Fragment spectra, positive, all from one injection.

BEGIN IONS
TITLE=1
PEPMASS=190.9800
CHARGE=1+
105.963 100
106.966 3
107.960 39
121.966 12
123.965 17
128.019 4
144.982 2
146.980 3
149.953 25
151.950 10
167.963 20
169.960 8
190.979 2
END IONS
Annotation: Likely inorganic or metal-containing ion. Estimated probability 0.80. RT = 5.2 min

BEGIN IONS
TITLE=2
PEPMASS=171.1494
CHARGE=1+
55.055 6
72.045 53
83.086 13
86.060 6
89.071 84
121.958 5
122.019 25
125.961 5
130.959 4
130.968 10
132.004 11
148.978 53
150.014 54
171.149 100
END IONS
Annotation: The ion is C9H19N2O+. A better scan would help confirm this. RT = 5.3 min

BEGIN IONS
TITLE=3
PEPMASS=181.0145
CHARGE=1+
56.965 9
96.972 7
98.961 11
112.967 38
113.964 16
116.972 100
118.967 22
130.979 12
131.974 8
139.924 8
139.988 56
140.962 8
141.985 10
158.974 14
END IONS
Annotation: Likely inorganic or metal-containing ion. Estimated probability 0.80. RT = 5.3 min

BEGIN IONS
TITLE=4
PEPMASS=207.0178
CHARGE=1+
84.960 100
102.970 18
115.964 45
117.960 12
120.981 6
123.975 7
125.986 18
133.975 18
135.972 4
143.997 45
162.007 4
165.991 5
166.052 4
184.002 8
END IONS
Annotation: Likely inorganic or metal-containing ion. Estimated probability 0.80. RT = 5.3 min

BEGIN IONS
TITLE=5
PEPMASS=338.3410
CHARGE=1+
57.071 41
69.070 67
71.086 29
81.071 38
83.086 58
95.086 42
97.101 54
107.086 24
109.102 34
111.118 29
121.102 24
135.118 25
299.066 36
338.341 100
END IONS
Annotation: Tentatively the lipid FA 22:1 amide (C22H43NO, [M+H]+). Estimated probability 0.55. RT = 5.3 min.
Peaks: m/z 57.071 C4H9+; m/z 69.070 C5H9+; m/z 71.086 C5H11+; m/z 81.071 C6H9+; m/z 83.086 C6H11+; m/z 95.086 C7H11+; m/z 97.101 C7H13+; m/z 107.086 C8H11+; m/z 109.102 C8H13+; m/z 121.102 C9H13+; m/z 338.341 C22H44NO+ (precursor)

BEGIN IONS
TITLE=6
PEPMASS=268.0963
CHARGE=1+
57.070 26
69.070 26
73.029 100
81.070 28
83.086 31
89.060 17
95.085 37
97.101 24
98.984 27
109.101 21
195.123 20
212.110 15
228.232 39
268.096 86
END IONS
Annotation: Ion formula probably C16H14NO3+. The call may need more than this one scan. RT = 5.4 min

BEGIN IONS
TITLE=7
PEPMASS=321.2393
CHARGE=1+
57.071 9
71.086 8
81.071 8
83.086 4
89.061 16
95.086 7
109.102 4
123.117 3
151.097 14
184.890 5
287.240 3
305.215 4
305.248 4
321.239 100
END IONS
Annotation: Ion formula probably C18H34NaO3+. The call may need more than this one scan. Estimated probability 0.71. RT = 5.4 min.
Peaks: m/z 57.071 C4H9+; m/z 71.086 C5H11+; m/z 81.071 C6H9+; m/z 83.086 C6H11+; m/z 95.086 C7H11+; m/z 109.102 C8H13+; m/z 123.117 C9H15+ (loss of C9H19NaO3); m/z 321.239 C18H34NaO3+ (precursor)

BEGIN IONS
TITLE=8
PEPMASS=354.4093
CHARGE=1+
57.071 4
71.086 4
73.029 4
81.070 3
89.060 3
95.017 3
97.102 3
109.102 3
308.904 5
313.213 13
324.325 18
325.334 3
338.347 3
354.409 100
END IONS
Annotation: Unknown. RT = 5.4 min

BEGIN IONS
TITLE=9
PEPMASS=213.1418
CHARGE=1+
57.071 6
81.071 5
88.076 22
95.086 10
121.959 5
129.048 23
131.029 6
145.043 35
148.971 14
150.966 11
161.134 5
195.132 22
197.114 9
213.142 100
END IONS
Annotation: Losses from the precursor: H2O to 195.132. RT = 5.4 min

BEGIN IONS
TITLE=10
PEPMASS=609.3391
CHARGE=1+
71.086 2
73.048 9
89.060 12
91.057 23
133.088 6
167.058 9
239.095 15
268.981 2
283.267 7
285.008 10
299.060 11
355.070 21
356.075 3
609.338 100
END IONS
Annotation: Likely siloxane background ion. A better scan would help confirm this. Estimated probability 0.93. RT = 5.4 min

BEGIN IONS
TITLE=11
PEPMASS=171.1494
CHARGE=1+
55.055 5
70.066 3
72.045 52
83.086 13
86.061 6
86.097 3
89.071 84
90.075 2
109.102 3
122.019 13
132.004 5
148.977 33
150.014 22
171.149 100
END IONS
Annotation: [M+H]+ of C9H18N2O; best candidate, uncertain: 3-Cyclohexyl-1,1-dimethylurea, CN(C)C(=O)NC1CCCCC1. Estimated probability 0.62. RT = 5.4 min.
Peaks: m/z 55.055 C4H7+ (loss of C5H12N2O); m/z 70.066 C4H8N+ (loss of C5H11NO); m/z 72.045 C3H6NO+ (loss of C6H13N); m/z 83.086 C6H11+ (loss of C3H8N2O); m/z 86.061 C4H8NO+ (loss of C5H11N); m/z 89.071 C3H9N2O+ (loss of C6H10); m/z 171.149 C9H19N2O+ (precursor)
Chance of each structure for C9H18N2O [M+H]+: 62% 3-Cyclohexyl-1,1-dimethylurea, CN(C)C(=O)NC1CCCCC1; 38% other

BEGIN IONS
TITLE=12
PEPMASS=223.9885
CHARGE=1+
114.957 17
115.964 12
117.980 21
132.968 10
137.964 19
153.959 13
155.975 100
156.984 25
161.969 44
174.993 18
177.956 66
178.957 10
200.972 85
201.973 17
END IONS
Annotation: Likely inorganic or metal-containing ion. Estimated probability 0.80. RT = 5.5 min

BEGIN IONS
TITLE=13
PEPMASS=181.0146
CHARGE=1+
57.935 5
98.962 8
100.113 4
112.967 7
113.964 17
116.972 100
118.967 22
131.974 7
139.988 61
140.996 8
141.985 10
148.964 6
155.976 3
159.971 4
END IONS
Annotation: Likely inorganic or metal-containing ion. Estimated probability 0.80. RT = 5.5 min

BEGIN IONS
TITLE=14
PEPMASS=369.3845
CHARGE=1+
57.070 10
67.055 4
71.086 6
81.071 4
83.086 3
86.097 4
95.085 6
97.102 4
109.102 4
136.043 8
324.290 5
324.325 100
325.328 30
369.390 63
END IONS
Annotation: Formula candidates: C23H49N2O+ 0.20. RT = 5.6 min

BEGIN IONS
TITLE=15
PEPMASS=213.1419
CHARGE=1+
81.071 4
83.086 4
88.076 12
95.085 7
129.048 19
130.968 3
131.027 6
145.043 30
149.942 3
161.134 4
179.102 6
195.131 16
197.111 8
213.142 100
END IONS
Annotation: Losses from the precursor: H2O to 195.131. RT = 5.6 min

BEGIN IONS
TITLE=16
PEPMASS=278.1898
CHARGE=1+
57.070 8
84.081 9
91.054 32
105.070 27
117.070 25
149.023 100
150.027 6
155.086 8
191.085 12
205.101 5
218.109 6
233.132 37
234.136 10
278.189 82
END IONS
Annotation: The ion is C20H24N+. Likely class: Dibenzocycloheptenes. Estimated probability 1.00. RT = 5.6 min.
Peaks: m/z 57.070 C4H9+; m/z 84.081 C5H10N+ (loss of C15H14); m/z 91.054 C7H7+ (loss of C13H17N); m/z 105.070 C8H9+ (loss of C12H15N); m/z 117.070 C9H9+ (loss of C11H15N); m/z 155.086 C12H11+ (loss of C8H13N); m/z 191.085 C15H11+ (loss of C5H13N); m/z 205.101 C16H13+ (loss of C4H11N); m/z 233.132 C18H17+ (loss of C2H7N); m/z 278.189 C20H24N+ (precursor)

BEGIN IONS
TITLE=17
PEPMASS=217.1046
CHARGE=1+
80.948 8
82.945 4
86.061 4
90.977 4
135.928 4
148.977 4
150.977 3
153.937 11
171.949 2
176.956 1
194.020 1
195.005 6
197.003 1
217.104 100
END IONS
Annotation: Likely inorganic or metal-containing ion. A better scan would help confirm this. Estimated probability 0.75. RT = 5.6 min

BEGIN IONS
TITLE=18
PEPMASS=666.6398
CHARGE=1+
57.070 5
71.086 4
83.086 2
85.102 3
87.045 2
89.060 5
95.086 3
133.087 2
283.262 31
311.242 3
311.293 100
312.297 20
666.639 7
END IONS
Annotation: Ion formula probably C42H84NO4+. Estimated probability 0.64. RT = 5.6 min.
Peaks: m/z 57.070 C4H9+; m/z 283.262 C18H35O2+; m/z 311.293 C20H39O2+; m/z 666.639 C42H84NO4+ (precursor)
Chance of each structure for C42H84NO4 [M]+: 30% dimethylbis[2-(octadecanoyloxy)ethyl]azanium, CCCCCCCCCCCCCCCCCC(=O)OCC[N+](C)(C)CCOC(=O)CCCCCCCCCCCCCCCCC; 70% other

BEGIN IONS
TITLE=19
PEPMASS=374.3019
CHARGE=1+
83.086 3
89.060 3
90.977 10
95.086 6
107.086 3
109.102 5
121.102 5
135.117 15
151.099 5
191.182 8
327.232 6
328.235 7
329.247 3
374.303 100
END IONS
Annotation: Losses from the precursor: C2H7N to 329.247. RT = 5.7 min

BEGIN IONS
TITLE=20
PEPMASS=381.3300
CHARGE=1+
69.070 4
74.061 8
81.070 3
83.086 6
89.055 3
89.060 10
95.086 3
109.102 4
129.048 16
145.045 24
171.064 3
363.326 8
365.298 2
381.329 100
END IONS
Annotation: Unassigned. RT = 5.7 min

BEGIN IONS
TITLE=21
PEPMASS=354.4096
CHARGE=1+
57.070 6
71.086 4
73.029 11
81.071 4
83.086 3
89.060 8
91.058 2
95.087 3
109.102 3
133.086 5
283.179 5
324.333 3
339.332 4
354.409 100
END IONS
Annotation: No annotation. RT = 5.8 min

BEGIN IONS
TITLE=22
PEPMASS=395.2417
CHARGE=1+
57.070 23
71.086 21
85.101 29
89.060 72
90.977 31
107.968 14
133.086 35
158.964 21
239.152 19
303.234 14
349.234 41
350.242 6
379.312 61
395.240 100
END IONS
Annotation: Ion formula probably C20H36NaO6+. A better scan would help confirm this. Estimated probability 0.68. RT = 5.8 min.
Peaks: m/z 57.070 C4H9+; m/z 71.086 C5H11+; m/z 85.101 C6H13+; m/z 89.060 C4H9O2+; m/z 133.086 C6H13O3+; m/z 303.234 C20H31O2+ (loss of H5NaO4); m/z 349.234 C19H34NaO4+ (loss of CH2O2); m/z 395.240 C20H36NaO6+ (precursor)

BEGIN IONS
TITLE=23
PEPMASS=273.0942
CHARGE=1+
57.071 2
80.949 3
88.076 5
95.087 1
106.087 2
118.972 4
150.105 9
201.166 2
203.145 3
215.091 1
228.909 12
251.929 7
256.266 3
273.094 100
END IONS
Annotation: No confident match or formula. RT = 5.8 min

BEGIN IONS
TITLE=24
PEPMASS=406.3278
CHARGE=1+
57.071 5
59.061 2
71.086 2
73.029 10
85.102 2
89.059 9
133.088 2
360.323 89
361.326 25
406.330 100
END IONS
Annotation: Ion formula probably C25H44NO3+. A better scan would help confirm this. Estimated probability 0.73. RT = 5.9 min.
Peaks: m/z 57.071 C4H9+; m/z 73.029 C3H5O2+; m/z 360.323 C24H42NO+ (loss of CH2O2); m/z 406.330 C25H44NO3+ (precursor)
Chance of each structure for C25H43NO3 [M+H]+: 13% 2-amino-3-(4-hexadecoxyphenyl)propanoic acid, CCCCCCCCCCCCCCCCOc1ccc(CC(N)C(=O)O)cc1; 6% 2-(hexadecylamino)-3-(4-hydroxyphenyl)propanoic acid, CCCCCCCCCCCCCCCCNC(Cc1ccc(O)cc1)C(=O)O; 81% other

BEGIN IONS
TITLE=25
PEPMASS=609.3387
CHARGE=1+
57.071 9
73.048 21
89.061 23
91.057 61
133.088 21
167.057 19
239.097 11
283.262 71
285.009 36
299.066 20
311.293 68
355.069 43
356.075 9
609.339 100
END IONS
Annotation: Likely siloxane background ion. Estimated probability 0.95. RT = 5.9 min

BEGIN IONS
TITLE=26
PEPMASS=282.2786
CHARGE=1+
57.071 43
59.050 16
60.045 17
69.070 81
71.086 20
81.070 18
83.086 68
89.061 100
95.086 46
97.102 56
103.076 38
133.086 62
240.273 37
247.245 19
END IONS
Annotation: Unknown. RT = 5.9 min

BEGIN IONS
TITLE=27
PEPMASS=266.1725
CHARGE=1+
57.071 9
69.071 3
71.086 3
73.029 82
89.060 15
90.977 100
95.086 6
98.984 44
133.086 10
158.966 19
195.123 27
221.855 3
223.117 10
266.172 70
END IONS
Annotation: Not annotated. RT = 5.9 min

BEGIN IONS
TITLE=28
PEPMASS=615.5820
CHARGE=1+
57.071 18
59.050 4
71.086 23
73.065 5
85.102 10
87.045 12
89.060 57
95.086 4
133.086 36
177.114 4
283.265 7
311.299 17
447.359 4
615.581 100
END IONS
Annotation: Ion formula probably C38H76N2NaO2+. This ion alone may not settle the call. Estimated probability 0.52. RT = 5.9 min.
Peaks: m/z 57.071 C4H9+; m/z 59.050 C3H7O+; m/z 71.086 C5H11+; m/z 73.065 C4H9O+; m/z 85.102 C6H13+; m/z 87.045 C4H7O2+; m/z 95.086 C7H11+; m/z 283.265 C18H35O2+; m/z 615.581 C38H76N2NaO2+ (precursor)

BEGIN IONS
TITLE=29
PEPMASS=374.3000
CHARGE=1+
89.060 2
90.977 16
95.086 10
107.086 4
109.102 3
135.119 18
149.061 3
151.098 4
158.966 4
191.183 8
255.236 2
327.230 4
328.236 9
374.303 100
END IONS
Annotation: No annotation. RT = 5.9 min

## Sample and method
MS platform: Q Exactive
Preparation in this study: C18 reversed-phase UHPLC on a Thermo Q Exactive, positive polarity LC-MS/MS acquisition.
Sample metadata: method: C18 RP-UHPLC, positive mode, Q Exactive; run type: standard
Title: ONR HumanStudy
MassIVE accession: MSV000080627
